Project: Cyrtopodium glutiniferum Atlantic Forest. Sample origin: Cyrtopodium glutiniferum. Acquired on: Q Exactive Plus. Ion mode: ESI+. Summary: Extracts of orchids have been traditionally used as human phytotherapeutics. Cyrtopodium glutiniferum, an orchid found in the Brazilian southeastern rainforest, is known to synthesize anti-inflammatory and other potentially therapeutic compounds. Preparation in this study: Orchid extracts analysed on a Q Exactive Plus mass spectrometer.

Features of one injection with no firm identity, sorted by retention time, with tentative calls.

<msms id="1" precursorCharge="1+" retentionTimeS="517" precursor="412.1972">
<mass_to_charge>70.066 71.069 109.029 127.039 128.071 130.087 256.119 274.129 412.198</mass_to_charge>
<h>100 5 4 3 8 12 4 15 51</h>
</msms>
C20H30NO8+; most likely C20H29NO8 as [M+H]+. No structure assigned. A better scan would help confirm this.

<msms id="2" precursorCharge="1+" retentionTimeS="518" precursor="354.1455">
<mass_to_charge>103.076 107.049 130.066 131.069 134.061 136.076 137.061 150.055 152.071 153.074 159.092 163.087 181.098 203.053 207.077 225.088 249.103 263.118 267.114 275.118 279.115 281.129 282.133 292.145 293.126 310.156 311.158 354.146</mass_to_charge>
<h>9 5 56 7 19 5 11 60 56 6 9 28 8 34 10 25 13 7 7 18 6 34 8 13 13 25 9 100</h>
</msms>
Losses from the precursor: CO2 to 310.156. C19H20N3O4+; most likely C19H19N3O4 as [M+H]+. No structure assigned.
Chance of each structure for C19H19N3O4 [M+H]+: Cc1ncc(CO)c(C2NC(C(=O)O)Cc3c2[nH]c2ccccc32)c1O, p=0.27; Cc1ncc(CO)c(C=NC(Cc2c[nH]c3ccccc23)C(=O)O)c1O, p=0.09; O=C(O)C1=CC(=CC=NC(Cc2c[nH]c3ccccc23)C(=O)O)CCN1, p=0.03; none of these, p=0.61

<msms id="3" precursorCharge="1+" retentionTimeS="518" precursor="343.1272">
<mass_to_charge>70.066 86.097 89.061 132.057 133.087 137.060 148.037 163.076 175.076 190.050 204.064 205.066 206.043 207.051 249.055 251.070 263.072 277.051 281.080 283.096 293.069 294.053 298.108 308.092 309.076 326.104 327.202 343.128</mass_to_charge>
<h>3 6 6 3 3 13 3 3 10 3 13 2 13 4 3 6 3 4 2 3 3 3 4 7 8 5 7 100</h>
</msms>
Losses from the precursor: H2O + NH3 to 308.092. Ion formula probably C16H20N2NaO5+. Another ion of the same compound would help confirm this.

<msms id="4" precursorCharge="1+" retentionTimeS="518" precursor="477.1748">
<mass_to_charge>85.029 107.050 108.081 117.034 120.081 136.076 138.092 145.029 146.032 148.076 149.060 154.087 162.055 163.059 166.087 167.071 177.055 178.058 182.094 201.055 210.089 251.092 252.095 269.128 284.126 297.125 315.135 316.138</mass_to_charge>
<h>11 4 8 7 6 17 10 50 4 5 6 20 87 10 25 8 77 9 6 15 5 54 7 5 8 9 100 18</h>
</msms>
Low-mass fragments fit 167.071 C9H11O3+, 154.087 C8H12NO2+, 138.092 C8H12NO+, 136.076 C8H10NO+, 120.081 C8H10N+, 117.034 C8H5O+, 108.081 C7H10N+, 85.029 C4H5O2+.

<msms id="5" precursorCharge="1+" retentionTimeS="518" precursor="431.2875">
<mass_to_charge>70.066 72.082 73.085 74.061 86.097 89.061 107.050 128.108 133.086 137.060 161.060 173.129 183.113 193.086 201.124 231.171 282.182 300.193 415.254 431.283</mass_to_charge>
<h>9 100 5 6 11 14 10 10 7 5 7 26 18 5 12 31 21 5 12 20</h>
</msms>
C20H39N4O6+; most likely C20H38N4O6 as [M+H]+. No structure assigned. A better scan would help confirm this.

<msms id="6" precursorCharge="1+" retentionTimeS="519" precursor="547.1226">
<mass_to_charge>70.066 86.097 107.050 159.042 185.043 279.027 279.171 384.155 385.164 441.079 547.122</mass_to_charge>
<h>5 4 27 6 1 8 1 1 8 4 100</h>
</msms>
Low-mass fragments fit 107.050 C7H7O+, 86.097 C5H12N+.

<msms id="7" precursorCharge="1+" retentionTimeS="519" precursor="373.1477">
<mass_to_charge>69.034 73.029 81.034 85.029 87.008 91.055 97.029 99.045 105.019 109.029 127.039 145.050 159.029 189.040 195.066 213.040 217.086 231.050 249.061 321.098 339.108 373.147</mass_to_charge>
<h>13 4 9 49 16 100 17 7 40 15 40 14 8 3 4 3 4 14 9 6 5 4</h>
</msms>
Low-mass fragments fit 127.039 C6H7O3+, 109.029 C6H5O2+, 105.019 C3H5O4+, 97.029 C5H5O2+, 91.055 C7H7+, 87.008 C3H3O3+, 85.029 C4H5O2+, 69.034 C4H5O+. Ranked ion formulas (unconfirmed): C15H26NaO9+, score 0.47.

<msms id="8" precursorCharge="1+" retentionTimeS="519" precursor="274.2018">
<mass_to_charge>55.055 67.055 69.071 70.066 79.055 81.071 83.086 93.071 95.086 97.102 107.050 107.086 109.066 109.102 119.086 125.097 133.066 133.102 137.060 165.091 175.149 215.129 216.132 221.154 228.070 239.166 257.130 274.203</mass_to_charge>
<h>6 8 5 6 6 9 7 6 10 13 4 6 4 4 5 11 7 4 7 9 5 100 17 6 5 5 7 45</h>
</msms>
Losses from the precursor: C3H9N to 215.129. C14H28NO4+; most likely C14H24O4 as [M+NH4]+. No structure assigned.
